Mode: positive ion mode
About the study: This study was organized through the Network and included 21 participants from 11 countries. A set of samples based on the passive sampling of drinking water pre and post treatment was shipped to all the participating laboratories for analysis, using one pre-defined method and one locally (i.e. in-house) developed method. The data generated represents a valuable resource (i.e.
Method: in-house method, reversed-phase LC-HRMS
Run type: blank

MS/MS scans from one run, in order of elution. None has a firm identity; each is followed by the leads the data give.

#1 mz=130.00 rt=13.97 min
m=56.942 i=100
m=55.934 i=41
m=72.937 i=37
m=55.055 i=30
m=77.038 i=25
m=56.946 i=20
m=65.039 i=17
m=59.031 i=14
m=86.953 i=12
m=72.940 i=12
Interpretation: Reads as inorganic or metal-containing ion. A better scan would help confirm this.

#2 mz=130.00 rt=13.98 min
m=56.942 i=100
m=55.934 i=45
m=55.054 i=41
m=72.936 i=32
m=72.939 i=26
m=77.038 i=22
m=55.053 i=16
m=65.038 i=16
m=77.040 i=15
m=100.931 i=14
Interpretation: Reads as inorganic or metal-containing ion. A better scan would help confirm this.

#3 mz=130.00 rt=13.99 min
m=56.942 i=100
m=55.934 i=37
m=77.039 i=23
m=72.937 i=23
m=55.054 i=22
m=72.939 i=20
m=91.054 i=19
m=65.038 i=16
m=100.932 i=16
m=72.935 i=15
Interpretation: Reads as inorganic or metal-containing ion. A better scan would help confirm this.
